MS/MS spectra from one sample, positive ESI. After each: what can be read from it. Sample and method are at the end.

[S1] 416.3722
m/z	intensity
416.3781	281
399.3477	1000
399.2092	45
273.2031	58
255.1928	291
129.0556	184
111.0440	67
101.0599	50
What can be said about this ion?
Candidate ion formulas, none certain: C24H50NO4+ 0.92. The first would be C24H46O4 as [M+NH4]+. If C24H50NO4+: assigned ions: 399.3477 C24H47O4+, 129.0556 C6H9O3+, 111.0440 C6H7O2+, 101.0599 C5H9O2+. Mass differences fit NH3 to 399.3477. Observed at 295 s.

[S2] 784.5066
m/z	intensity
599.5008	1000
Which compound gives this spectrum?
Ion formula probably C42H75NO10P+. Class: Glycerophospholipids. Observed at 311 s.
Peaks: 599.5008: C39H67O4+ loss of C3H8NO6P

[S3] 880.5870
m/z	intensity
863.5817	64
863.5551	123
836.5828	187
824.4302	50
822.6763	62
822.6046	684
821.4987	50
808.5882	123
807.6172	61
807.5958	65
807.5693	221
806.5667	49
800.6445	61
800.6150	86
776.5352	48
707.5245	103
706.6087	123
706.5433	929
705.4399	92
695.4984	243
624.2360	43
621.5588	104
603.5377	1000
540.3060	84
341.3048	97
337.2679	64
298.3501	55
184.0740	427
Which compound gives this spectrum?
Ion formula probably C45H87NO13P+. Class: Glycerophospholipids. This scan alone may not settle the call. Observed at 365 s.
Peaks: 184.0740: C5H15NO4P+; 341.3048: C21H41O3+; 695.4984: C39H69NO9+•; 706.5433: C38H76NO10+ loss of C7H11O3P; 707.5245: C38H76O9P+ loss of C7H11NO4; 776.5352: C44H74NO10+ loss of CH13O3P

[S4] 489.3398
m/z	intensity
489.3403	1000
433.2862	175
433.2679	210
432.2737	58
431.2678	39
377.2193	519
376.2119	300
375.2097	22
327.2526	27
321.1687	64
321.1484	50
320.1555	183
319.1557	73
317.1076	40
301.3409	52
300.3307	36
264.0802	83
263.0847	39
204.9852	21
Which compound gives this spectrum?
Ion formula C30H48O3P+; adduct and structure open. The selected precursor is its M+2 isotope peak. Observed at 299 s.

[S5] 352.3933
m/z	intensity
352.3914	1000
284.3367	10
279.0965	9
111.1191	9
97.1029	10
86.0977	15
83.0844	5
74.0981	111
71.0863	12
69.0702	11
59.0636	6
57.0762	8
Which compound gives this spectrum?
Low-mass fragments fit 71.0863 C5H11+, 69.0702 C5H9+. Observed at 338 s.

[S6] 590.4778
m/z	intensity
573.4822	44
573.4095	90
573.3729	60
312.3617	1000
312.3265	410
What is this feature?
Candidate ion formulas, none certain: C36H64NO5+ 0.67. If C36H64NO5+: fragment formulas: 312.3617 C21H46N+, 312.3265 C20H42NO+. Observed at 318 s.

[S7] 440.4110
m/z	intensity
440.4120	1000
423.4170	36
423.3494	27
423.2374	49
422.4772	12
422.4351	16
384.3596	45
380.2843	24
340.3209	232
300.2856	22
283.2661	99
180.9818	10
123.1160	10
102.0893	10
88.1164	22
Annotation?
Ion formula probably C27H54NO3+. This scan alone may not settle the call. Observed at 315 s.
Peaks: 123.1160: C9H15+; 340.3209: C21H42NO2+ loss of C6H12O; 440.4120: C27H54NO3+ precursor

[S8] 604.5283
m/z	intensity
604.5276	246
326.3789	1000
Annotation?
Candidate ion formulas, none certain: C38H70NO4+ 0.44. Observed at 339 s.

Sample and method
Organism or sample type: Mus musculus
Treatment: high-fat diet plus streptozotocin
Strain: C57BL/6
Material: dorsal root ganglia
Time: 16 weeks of age
Title: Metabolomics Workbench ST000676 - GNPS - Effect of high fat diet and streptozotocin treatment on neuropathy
